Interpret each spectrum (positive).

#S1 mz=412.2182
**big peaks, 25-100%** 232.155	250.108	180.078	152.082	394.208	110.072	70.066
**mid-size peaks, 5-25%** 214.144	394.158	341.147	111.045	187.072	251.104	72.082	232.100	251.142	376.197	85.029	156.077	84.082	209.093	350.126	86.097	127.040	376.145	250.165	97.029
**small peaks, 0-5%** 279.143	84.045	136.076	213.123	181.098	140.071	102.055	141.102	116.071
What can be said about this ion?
Precursor loses C6H12O6 to 232.155. Likely formula C17H33NO10 ([M+H]+, ion C17H34NO10+). Retention time: 329 s.

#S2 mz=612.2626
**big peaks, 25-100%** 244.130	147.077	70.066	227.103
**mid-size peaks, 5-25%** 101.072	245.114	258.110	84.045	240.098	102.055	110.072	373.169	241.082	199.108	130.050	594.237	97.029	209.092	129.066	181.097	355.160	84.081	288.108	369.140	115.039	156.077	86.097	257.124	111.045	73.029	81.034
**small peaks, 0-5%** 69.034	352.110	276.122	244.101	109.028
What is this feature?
Tentative composition C25H38N7O11+. (p = 0.53). Retention time: 329 s.

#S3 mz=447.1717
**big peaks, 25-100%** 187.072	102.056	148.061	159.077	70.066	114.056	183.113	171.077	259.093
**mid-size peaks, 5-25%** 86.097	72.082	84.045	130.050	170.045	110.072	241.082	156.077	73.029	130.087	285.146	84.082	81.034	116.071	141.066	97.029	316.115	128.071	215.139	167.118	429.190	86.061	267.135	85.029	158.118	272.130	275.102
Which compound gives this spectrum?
Small ions: 159.077 C6H11N2O3+, 148.061 C5H10NO4+, 114.056 C5H8NO2+, 102.056 C4H8NO2+, 70.066 C4H8N+. Possible markers: 70.066 (proline immonium). Ranked ion formulas (unconfirmed): C17H27N4O10+, score 0.55. The first would be C17H26N4O10 as [M+H]+. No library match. Retention time: 329 s.

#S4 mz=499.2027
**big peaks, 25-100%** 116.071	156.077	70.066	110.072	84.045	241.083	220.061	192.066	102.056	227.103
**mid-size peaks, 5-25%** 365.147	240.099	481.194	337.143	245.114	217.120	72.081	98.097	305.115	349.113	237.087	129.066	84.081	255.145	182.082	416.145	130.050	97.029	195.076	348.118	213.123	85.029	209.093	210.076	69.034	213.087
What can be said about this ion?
Precursor loses H2O to 481.194. Small ions: 156.077 C6H10N3O2+, 116.071 C5H10NO2+, 110.072 C5H8N3+, 102.056 C4H8NO2+, 84.045 C4H6NO+. Possible markers: 110.072 (histidine immonium), 84.045 (glutamate or glutamine fragment). No formula scored well. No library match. Retention time: 329 s.

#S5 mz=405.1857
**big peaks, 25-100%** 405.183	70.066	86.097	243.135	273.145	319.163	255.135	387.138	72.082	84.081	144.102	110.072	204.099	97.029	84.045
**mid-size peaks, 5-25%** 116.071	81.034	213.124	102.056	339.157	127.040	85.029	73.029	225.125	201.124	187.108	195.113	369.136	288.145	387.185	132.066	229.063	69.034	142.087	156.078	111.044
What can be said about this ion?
Precursor loses C5H8O4 to 273.145, C6H10O5 to 243.135. Small ions: 144.102 C7H14NO2+, 110.072 C5H8N3+, 86.097 C5H12N+, 84.081 C5H10N+, 70.066 C4H8N+. Possible markers: 110.072 (histidine immonium), 86.097 (leucine or isoleucine immonium), 84.081 (lysine or pipecolate immonium). No formula scored well. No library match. Retention time: 329 s.

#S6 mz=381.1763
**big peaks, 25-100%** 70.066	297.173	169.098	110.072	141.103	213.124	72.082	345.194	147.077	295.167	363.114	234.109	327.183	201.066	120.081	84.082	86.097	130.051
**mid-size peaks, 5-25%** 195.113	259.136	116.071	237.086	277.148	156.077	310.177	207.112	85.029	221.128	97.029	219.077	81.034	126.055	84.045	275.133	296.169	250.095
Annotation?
Small ions: 169.098 C8H13N2O2+, 141.103 C7H13N2O+, 110.072 C5H8N3+, 72.082 C4H10N+, 70.066 C4H8N+. Possible markers: 110.072 (histidine immonium), 70.066 (proline immonium). Ranked ion formulas (unconfirmed): C17H25N4O6+, score 0.20. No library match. Retention time: 329 s.

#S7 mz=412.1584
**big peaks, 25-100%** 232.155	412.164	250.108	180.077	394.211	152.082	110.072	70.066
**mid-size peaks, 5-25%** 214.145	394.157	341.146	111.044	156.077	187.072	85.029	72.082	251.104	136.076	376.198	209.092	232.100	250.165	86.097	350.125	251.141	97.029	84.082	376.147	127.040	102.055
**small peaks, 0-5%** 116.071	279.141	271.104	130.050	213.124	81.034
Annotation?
Small ions: 156.077 C6H10N3O2+, 152.082 C7H10N3O+, 111.044 C6H7O2+, 110.072 C5H8N3+, 70.066 C4H8N+. Possible markers: 110.072 (histidine immonium), 70.066 (proline immonium). No formula scored well. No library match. Retention time: 329 s.

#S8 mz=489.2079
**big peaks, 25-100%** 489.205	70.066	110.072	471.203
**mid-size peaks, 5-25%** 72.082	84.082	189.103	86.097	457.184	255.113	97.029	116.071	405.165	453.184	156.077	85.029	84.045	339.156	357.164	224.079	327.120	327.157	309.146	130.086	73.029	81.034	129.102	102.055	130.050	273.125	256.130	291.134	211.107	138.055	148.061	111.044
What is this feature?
Precursor loses CH4O to 457.184, C6H10O5 to 327.157, C6H12O6 to 309.146. Small ions: 116.071 C5H10NO2+, 110.072 C5H8N3+, 97.029 C5H5O2+, 86.097 C5H12N+, 70.066 C4H8N+. Possible markers: 110.072 (histidine immonium), 86.097 (leucine or isoleucine immonium), 70.066 (proline immonium). No formula scored well. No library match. Retention time: 330 s.

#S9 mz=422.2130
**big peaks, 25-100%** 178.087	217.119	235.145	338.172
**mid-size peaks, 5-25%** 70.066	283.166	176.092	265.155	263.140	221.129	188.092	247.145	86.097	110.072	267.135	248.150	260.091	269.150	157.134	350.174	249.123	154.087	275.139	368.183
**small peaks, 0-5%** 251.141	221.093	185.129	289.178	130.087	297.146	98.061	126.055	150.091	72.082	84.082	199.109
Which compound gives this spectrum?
Small ions: 154.087 C8H12NO2+, 110.072 C5H8N3+, 86.097 C5H12N+, 70.066 C4H8N+. Possible markers: 70.066 (proline immonium). Ranked ion formulas (unconfirmed): C17H32N3O9+, score 0.26. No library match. Retention time: 330 s.

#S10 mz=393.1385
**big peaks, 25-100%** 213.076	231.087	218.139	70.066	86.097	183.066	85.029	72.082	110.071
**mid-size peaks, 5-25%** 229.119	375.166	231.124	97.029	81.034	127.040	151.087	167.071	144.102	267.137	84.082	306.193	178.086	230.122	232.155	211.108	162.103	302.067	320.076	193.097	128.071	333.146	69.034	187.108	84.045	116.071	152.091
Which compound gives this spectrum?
Precursor loses C6H10O5 to 231.087, C6H12O6 to 213.076. Small ions: 110.071 C5H8N3+, 97.029 C5H5O2+, 86.097 C5H12N+, 85.029 C4H5O2+, 81.034 C5H5O+. Possible markers: 110.071 (histidine immonium), 86.097 (leucine or isoleucine immonium). No formula scored well. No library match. Retention time: 330 s.

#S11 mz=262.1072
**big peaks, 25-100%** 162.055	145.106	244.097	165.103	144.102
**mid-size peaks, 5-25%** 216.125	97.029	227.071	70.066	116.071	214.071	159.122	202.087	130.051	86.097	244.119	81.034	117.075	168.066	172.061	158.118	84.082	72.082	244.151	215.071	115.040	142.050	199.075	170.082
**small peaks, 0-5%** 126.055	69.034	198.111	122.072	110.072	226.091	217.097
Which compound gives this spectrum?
Precursor loses H2O to 244.097, H2O + NH3 to 227.071, C2H4O2 to 202.087. Small ions: 144.102 C7H14NO2+, 130.051 C5H8NO3+, 116.071 C5H10NO2+, 97.029 C5H5O2+, 70.066 C4H8N+. No formula scored well. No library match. Retention time: 330 s.

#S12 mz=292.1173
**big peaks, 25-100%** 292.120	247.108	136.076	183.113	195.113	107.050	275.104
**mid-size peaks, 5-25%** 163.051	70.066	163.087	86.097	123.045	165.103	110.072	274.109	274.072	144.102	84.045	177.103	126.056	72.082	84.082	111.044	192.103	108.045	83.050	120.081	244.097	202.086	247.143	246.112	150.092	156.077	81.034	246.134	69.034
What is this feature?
Precursor loses H2O to 274.109. Tentative composition C15H18NO5+. This scan alone may not settle the call. Retention time: 330 s.

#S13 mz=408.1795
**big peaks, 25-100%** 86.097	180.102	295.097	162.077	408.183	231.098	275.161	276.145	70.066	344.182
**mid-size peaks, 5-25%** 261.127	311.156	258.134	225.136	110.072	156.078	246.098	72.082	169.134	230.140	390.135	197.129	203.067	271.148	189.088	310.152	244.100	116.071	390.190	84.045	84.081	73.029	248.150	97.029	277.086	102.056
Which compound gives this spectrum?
Small ions: 162.077 C6H12NO4+, 156.078 C6H10N3O2+, 110.072 C5H8N3+, 86.097 C5H12N+, 72.082 C4H10N+. Possible markers: 110.072 (histidine immonium), 86.097 (leucine or isoleucine immonium). Ranked ion formulas (unconfirmed): C16H30N3O7S+, score 0.22. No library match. Retention time: 330 s.

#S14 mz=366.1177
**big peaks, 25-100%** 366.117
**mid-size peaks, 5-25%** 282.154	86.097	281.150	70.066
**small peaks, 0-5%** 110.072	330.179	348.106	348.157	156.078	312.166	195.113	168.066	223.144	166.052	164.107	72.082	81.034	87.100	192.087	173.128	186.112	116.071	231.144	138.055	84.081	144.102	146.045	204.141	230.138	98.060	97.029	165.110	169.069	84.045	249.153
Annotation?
Small ions: 164.107 C10H14NO+, 156.078 C6H10N3O2+, 110.072 C5H8N3+, 86.097 C5H12N+, 70.066 C4H8N+. Possible markers: 110.072 (histidine immonium), 86.097 (leucine or isoleucine immonium), 70.066 (proline immonium). No formula scored well. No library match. Retention time: 330 s.

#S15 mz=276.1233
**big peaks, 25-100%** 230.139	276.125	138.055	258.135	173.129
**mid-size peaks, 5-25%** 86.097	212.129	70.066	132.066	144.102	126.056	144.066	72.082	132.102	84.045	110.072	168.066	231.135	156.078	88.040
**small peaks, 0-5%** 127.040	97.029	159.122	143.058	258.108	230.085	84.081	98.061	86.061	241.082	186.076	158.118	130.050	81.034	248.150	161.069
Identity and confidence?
Small ions: 173.129 C8H17N2O2+, 138.055 C7H8NO2+, 132.066 C5H10NO3+, 86.097 C5H12N+, 70.066 C4H8N+. Possible markers: 86.097 (leucine or isoleucine immonium). No formula scored well. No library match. Retention time: 331 s.

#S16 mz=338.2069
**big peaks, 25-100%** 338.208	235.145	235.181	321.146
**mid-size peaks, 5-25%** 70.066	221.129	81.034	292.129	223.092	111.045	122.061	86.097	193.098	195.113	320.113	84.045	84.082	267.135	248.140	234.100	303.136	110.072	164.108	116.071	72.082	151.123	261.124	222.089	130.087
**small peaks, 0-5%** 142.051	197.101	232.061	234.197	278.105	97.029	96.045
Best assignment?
Small ions: 122.061 C7H8NO+, 111.045 C6H7O2+, 86.097 C5H12N+, 84.045 C4H6NO+, 81.034 C5H5O+. Possible markers: 86.097 (leucine or isoleucine immonium), 84.045 (glutamate or glutamine fragment). No formula scored well. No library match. Retention time: 331 s.

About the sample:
Source given for the study: cereal vinegar sediment (food)
Mass spectrometer: Q Exactive HF-X
Material: cereal vinegar sediment
Extract: 80% methanol
Method: positive mode, HSS T3, Q Exactive HF-X
Project: LC-MS raw data for cereal vinegar sediments
Repository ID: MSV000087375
